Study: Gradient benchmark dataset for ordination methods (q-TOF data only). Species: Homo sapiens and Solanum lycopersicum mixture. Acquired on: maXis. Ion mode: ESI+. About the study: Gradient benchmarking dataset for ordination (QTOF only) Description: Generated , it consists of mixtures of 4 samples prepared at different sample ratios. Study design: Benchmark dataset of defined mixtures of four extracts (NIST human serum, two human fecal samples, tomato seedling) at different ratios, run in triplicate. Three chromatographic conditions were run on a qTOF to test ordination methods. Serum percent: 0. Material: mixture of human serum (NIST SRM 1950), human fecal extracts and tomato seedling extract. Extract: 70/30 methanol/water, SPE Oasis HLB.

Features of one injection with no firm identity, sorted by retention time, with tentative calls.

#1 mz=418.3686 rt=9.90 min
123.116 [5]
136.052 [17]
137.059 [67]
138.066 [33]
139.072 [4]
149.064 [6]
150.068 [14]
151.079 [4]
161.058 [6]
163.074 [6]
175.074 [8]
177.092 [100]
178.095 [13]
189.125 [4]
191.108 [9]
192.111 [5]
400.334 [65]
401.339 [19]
Best ion formula, uncertain: C27H48NO2+.

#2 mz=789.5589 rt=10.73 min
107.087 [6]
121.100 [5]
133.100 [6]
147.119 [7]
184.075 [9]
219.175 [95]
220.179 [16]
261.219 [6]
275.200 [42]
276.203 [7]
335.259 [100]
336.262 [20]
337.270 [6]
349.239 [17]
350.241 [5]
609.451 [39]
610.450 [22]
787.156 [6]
Best ion formula, uncertain: C48H78NaO7+. Another ion of the same compound would help confirm this.

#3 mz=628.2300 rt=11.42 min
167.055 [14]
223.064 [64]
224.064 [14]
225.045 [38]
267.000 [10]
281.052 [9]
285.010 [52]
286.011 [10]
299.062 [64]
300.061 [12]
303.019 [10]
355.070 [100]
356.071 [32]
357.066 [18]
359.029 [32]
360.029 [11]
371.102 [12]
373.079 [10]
Likely siloxane background ion.

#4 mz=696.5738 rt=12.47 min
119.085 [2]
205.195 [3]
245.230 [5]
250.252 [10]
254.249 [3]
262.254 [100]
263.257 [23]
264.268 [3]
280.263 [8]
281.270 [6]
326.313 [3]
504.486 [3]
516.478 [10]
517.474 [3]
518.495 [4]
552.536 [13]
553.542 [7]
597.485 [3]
Best ion formula, uncertain: C41H78NO7+. A better scan would help confirm this.

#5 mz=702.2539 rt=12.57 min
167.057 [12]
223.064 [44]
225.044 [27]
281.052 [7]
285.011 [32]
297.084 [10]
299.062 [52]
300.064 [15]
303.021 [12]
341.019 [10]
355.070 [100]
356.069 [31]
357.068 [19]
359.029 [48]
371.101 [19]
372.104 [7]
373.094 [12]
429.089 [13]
Likely siloxane background ion.

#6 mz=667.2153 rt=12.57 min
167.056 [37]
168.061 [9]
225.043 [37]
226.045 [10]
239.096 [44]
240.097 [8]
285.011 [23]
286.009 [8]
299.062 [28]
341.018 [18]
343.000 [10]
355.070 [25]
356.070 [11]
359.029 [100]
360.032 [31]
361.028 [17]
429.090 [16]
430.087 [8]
Likely siloxane background ion.

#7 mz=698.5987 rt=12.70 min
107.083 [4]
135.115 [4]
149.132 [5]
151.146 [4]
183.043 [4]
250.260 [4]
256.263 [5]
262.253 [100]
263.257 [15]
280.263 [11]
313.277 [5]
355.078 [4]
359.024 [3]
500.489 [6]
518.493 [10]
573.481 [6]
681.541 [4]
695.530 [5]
Best ion formula, uncertain: C41H80NO7+.

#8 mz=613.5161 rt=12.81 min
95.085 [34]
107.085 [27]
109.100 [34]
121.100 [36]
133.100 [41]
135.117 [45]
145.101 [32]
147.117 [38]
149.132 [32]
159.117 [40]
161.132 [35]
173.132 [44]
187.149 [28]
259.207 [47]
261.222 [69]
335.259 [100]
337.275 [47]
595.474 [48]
Best ion formula, uncertain: C40H69O4+.

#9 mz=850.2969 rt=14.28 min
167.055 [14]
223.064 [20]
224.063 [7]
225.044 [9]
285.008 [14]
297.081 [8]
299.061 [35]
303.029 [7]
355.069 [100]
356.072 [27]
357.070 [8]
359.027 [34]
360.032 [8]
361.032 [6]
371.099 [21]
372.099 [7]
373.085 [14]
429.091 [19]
Likely siloxane background ion.

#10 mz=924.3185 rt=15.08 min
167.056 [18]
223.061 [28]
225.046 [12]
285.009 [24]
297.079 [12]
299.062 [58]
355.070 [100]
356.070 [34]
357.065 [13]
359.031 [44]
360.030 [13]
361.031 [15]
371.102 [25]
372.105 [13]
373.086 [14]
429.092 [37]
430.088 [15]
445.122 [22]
Likely siloxane background ion.
